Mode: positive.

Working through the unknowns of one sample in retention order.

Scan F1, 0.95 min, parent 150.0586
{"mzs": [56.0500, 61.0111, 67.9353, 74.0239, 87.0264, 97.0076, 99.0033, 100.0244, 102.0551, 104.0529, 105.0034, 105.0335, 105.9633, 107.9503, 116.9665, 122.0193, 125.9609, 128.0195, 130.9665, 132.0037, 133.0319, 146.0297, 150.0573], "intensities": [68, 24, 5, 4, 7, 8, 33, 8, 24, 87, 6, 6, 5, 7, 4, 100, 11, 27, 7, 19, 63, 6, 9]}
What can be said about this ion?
Tentatively Methionine, CSCCC(N)C(=O)O (C5H11NO2S, [M+H]+).
Fragment ions: 56.0500 C3H6N+ loss of C2H6O2S | 61.0111 C2H5S+ loss of C3H7NO2 | 74.0239 C2H4NO2+ loss of C3H8S | 87.0264 C4H7S+ loss of CH5NO2 | 102.0551 C4H8NO2+ loss of CH4S | 104.0529 C4H10NS+ loss of CH2O2 | 133.0319 C5H9O2S+ loss of NH3 | 150.0573 C5H12NO2S+ precursor
Candidates for C5H11NO2S [M+H]+, with the chance of each: Methionine, CSCCC(N)C(=O)O, p=62% | none of these, p=38%

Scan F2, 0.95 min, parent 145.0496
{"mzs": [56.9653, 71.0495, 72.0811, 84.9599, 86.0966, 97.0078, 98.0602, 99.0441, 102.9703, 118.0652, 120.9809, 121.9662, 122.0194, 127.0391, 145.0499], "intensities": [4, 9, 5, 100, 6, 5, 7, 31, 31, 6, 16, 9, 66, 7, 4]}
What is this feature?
Tentative composition C6H9O4+. Some main peaks are unassigned, so the spectrum may be mixed.

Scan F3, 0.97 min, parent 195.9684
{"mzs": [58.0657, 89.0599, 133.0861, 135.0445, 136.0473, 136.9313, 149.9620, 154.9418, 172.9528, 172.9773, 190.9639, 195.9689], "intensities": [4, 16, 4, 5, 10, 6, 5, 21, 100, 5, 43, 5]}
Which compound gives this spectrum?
Reads as inorganic or metal-containing ion.

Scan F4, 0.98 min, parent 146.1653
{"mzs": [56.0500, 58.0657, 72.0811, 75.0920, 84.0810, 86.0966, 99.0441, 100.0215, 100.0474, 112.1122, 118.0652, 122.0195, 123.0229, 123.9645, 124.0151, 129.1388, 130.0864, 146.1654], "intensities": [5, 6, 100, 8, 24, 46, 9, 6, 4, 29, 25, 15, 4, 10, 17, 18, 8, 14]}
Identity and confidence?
Tentatively spermidine, NCCCCNCCCN (C7H19N3, [M+H]+). This scan alone may not settle the call.
Fragment ions: 56.0500 C3H6N+ loss of C4H14N2 | 58.0657 C3H8N+ loss of C4H12N2 | 72.0811 C4H10N+ loss of C3H10N2 | 75.0920 C3H11N2+ loss of C4H9N | 86.0966 C5H12N+ loss of C2H8N2 | 129.1388 C7H17N2+ loss of NH3 | 146.1654 C7H20N3+ precursor
Candidates for C7H19N3 [M+H]+, with the chance of each: spermidine, NCCCCNCCCN, p=63% | none of these, p=37%

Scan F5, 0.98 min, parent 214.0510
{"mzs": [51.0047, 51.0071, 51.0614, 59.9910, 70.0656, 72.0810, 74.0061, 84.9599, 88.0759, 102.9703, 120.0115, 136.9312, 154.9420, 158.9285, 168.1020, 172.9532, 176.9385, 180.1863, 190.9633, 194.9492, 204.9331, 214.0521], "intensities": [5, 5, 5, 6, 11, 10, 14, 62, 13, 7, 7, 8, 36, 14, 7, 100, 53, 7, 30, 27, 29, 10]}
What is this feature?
The ion is C7H13NNaO3S+. This ion alone may not settle the call. Some main peaks are unassigned, so the spectrum may be mixed.

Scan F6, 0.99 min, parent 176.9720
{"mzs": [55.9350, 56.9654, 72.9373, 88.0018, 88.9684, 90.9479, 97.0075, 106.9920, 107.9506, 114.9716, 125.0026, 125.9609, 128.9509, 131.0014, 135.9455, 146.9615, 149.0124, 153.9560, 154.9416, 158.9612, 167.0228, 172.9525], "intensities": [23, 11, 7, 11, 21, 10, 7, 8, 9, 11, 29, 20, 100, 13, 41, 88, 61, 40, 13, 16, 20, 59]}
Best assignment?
Reads as inorganic or metal-containing ion.

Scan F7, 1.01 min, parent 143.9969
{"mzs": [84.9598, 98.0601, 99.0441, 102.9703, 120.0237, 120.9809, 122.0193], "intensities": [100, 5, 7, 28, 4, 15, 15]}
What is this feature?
Reads as inorganic or metal-containing ion.

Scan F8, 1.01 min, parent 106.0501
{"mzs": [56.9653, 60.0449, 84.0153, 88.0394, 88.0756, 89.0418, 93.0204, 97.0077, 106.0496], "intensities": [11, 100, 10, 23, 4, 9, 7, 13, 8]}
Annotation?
Tentatively SERINE, NC(CO)C(=O)O (C3H7NO3, [M+H]+).
Fragment ions: 60.0449 C2H6NO+ loss of CH2O2 | 88.0394 C3H6NO2+ loss of H2O | 106.0496 C3H8NO3+ precursor
Candidates for C3H7NO3 [M+H]+, with the chance of each: SERINE, NC(CO)C(=O)O, p=67% | none of these, p=33%

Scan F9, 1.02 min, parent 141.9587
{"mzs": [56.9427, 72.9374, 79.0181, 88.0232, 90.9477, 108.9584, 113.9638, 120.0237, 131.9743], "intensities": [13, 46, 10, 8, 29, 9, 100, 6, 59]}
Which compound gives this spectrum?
Reads as inorganic or metal-containing ion.

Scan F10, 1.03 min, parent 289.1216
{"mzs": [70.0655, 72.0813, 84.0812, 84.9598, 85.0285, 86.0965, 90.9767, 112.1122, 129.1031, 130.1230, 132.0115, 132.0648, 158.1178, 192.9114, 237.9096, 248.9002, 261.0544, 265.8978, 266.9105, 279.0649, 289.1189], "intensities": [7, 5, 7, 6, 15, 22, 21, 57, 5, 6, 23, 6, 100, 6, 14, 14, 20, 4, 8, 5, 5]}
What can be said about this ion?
Tentative composition C12H21N2O4S+. This ion alone may not settle the call.
Fragment ions: 70.0655 C4H8N+ | 72.0813 C4H10N+ | 84.0812 C5H10N+ | 85.0285 C4H5O2+ | 86.0965 C5H12N+ | 112.1122 C7H14N+ | 129.1031 C6H13N2O+ | 130.1230 C7H16NO+ | 132.0115 C4H6NO2S+ | 132.0648 C5H10NO3+ | 158.1178 C8H16NO2+ | 289.1189 C12H21N2O4S+ precursor

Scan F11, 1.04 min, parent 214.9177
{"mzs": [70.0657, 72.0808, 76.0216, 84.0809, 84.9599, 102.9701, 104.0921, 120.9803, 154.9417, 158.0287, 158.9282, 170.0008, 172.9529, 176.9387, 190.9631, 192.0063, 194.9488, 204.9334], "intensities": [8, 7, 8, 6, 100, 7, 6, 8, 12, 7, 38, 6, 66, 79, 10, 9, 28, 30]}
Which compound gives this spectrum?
Reads as inorganic or metal-containing ion.

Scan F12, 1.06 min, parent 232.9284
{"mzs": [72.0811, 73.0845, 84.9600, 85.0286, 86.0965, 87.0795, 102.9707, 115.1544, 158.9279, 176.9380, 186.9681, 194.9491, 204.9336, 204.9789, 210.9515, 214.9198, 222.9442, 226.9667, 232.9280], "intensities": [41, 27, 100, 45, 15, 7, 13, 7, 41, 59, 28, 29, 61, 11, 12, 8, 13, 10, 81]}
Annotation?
Reads as inorganic or metal-containing ion.

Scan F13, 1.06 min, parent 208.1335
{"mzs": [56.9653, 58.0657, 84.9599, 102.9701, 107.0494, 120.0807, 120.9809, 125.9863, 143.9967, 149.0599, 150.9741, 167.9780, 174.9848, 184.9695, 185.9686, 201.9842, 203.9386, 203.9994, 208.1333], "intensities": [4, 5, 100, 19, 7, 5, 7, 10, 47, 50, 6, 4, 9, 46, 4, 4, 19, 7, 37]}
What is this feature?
Tentative composition C12H18NO2+. Some main peaks are unassigned, so the spectrum may be mixed.

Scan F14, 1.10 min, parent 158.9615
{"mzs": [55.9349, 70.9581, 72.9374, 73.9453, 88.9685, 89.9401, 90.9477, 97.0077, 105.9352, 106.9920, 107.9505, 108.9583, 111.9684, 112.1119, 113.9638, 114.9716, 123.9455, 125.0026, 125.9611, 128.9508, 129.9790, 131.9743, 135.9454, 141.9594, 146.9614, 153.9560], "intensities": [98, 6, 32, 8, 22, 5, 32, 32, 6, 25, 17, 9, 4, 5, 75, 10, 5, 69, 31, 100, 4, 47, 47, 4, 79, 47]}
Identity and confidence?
Reads as inorganic or metal-containing ion.

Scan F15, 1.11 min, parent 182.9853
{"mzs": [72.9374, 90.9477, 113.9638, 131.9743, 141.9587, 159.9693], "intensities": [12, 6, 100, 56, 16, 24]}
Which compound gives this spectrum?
Reads as inorganic or metal-containing ion.

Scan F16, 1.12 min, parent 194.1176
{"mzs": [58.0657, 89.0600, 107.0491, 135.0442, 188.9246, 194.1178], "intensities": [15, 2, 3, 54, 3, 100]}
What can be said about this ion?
Tentatively (4-carboxyphenyl)methyl-trimethylazanium, C[N+](C)(C)Cc1ccc(C(=O)O)cc1 (C11H16NO2, [M]+).
Fragment ions: 58.0657 C3H8N+ | 107.0491 C7H7O+ loss of C4H9NO | 135.0442 C8H7O2+ loss of C3H9N | 194.1178 C11H16NO2+ precursor
Candidates for C11H16NO2 [M]+, with the chance of each: (4-carboxyphenyl)methyl-trimethylazanium, C[N+](C)(C)Cc1ccc(C(=O)O)cc1, p=57% | (3-carboxyphenyl)methyl-trimethylazanium, C[N+](C)(C)Cc1cccc(C(=O)O)c1, p=6% | none of these, p=37%
